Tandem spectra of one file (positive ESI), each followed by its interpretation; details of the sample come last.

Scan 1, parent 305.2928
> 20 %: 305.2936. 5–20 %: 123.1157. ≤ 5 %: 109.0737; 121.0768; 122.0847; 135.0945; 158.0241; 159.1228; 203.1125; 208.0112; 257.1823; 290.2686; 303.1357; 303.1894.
Best ion formula, uncertain: C20H37N2+. This scan alone may not settle the call. RT 725 s.

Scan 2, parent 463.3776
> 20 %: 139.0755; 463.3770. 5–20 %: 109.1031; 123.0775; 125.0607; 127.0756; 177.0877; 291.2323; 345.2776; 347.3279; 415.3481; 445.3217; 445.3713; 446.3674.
Best ion formula, uncertain: C29H51O4+. RT 714 s.

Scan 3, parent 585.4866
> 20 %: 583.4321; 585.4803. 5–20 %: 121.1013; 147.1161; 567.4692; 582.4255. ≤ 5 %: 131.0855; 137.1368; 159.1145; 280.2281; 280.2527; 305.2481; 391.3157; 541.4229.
Best ion formula, uncertain: C38H65O4+. This scan alone may not settle the call. Some main peaks are unassigned, so the spectrum may be mixed. RT 730 s.

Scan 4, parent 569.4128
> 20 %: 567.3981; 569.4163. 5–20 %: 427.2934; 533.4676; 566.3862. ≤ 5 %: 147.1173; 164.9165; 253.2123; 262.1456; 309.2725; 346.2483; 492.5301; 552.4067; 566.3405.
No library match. No confident formula. Small ions: 147.1173 C11H15+. RT 718 s.

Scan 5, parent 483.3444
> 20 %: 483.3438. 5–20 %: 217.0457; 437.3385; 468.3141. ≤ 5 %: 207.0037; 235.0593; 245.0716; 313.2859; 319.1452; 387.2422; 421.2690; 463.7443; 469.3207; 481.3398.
Best ion formula, uncertain: C31H47O4+. This scan alone may not settle the call. RT 724 s.

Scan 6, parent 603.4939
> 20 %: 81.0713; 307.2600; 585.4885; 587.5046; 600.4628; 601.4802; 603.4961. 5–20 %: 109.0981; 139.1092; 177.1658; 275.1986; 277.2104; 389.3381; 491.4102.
The ion is C38H67O5+. RT 729 s.

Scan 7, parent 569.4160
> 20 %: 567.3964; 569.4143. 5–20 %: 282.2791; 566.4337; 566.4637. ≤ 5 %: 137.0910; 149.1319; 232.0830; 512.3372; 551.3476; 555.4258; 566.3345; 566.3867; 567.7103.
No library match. No confident formula. Small ions: 149.1319 C11H17+. RT 719 s.

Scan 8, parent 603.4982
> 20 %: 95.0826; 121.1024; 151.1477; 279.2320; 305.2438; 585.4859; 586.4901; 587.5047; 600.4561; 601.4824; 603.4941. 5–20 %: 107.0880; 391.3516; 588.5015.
Best ion formula, uncertain: C38H67O5+. RT 728 s.

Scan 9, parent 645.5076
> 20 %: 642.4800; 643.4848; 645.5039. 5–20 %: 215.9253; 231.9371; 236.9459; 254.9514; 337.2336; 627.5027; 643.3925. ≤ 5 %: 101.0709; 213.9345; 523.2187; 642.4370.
Best ion formula, uncertain: C38H70NaO6+. This scan alone may not settle the call. RT 720 s.

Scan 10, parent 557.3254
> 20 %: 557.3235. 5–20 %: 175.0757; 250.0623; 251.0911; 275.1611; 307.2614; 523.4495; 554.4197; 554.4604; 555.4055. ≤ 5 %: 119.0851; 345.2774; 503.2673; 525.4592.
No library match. No confident formula. Small ions: 119.0851 C9H11+. RT 719 s.

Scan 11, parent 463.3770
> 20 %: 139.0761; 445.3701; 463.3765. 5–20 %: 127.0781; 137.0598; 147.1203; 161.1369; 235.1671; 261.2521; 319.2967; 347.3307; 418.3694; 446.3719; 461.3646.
Best ion formula, uncertain: C29H51O4+. This scan alone may not settle the call. RT 712 s.

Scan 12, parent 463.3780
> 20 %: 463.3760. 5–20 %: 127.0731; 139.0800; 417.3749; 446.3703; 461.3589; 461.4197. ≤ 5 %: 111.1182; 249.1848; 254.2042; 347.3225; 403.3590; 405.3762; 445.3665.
Best ion formula, uncertain: C29H51O4+. This scan alone may not settle the call. RT 715 s.

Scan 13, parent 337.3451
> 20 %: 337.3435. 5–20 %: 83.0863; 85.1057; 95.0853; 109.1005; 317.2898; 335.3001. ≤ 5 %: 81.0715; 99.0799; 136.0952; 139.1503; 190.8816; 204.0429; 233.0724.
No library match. No confident formula. Small ions: 136.0952 C5H14NO3+, 109.1005 C8H13+, 95.0853 C7H11+, 83.0863 C6H11+. RT 719 s.

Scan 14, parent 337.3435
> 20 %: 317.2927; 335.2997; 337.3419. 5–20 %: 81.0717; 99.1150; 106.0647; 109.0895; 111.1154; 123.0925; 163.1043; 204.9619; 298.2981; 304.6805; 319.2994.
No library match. No confident formula. Small ions: 111.1154 C8H15+, 106.0647 C7H8N+. RT 718 s.

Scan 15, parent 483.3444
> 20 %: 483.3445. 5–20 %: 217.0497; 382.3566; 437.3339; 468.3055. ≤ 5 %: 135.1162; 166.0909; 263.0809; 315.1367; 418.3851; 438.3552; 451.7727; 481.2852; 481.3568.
Best ion formula, uncertain: C31H47O4+. This scan alone may not settle the call. RT 724 s.

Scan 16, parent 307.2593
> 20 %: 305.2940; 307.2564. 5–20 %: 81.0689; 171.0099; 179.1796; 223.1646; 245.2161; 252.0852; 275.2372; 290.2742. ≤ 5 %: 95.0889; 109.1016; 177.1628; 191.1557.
Best ion formula, uncertain: C20H35O2+. Possibly formed in the source. Some main peaks are unassigned, so the spectrum may be mixed. RT 730 s.

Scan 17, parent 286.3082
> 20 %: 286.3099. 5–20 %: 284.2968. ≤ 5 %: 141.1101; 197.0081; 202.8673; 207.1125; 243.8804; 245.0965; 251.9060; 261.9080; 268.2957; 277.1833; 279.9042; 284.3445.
Best ion formula, uncertain: C18H40NO+. This scan alone may not settle the call. RT 717 s.

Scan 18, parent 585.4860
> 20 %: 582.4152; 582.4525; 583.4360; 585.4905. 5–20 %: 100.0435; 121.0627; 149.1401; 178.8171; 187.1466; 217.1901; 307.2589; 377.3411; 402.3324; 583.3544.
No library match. No confident formula. Small ions: 149.1401 C5H17N4O+. RT 728 s.

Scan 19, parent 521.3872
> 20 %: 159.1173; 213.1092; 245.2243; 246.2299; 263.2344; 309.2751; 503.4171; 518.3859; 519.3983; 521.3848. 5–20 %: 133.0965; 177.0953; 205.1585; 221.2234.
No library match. No confident formula. Small ions: 159.1173 C12H15+. RT 715 s.

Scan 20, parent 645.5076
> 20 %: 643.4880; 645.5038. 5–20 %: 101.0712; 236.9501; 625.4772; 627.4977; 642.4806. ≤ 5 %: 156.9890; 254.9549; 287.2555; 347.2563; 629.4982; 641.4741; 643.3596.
Best ion formula, uncertain: C40H69O6+. This scan alone may not settle the call. RT 720 s.

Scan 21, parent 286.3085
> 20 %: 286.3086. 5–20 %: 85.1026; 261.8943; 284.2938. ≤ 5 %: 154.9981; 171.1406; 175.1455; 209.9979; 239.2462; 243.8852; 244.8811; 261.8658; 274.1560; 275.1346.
Best ion formula, uncertain: C18H40NO+. RT 724 s.

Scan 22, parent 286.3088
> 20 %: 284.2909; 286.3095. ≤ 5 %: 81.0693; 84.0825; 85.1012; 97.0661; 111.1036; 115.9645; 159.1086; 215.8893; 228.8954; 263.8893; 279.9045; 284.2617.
Best ion formula, uncertain: C18H40NO+. RT 716 s.

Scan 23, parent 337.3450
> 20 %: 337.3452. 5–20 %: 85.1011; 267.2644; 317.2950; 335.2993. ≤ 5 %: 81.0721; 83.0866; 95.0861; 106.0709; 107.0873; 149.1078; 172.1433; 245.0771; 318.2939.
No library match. No confident formula. Small ions: 95.0861 C7H11+, 85.1011 C6H13+. RT 720 s.

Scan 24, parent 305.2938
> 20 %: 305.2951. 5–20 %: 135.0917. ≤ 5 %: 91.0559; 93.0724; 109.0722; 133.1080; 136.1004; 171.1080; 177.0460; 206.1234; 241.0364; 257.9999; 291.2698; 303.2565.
Best ion formula, uncertain: C20H37N2+. RT 723 s.

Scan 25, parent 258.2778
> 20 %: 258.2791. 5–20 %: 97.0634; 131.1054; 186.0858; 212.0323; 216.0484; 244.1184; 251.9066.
Best ion formula, uncertain: C16H36NO+. RT 730 s.

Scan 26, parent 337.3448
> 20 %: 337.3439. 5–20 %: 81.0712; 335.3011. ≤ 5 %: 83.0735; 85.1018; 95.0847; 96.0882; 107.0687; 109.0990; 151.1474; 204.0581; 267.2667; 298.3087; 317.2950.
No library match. No confident formula. Small ions: 151.1474 C11H19+, 107.0687 C4H11O3+, 95.0847 C7H11+, 85.1018 C6H13+. RT 721 s.

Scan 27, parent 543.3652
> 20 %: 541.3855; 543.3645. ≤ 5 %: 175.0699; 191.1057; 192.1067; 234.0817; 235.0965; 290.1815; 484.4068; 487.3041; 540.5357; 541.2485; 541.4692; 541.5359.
Best ion formula, uncertain: C31H52NaO6+. This scan alone may not settle the call. RT 712 s.

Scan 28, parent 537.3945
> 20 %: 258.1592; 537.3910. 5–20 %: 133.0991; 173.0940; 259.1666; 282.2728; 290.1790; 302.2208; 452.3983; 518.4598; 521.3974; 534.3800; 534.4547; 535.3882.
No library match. No confident formula. RT 716 s.

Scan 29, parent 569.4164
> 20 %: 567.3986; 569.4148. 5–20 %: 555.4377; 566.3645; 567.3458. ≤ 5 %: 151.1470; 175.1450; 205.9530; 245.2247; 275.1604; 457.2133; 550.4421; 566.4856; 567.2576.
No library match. No confident formula. Small ions: 151.1470 C11H19+. RT 717 s.

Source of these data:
Species: Mus musculus
Mass spectrometer: maXis
Study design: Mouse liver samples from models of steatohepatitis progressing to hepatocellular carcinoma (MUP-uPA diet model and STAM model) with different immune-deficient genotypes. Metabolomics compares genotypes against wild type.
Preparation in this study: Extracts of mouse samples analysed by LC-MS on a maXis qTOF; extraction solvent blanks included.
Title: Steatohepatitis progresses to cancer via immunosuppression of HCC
Keywords: HCC, NAFLD, NASH
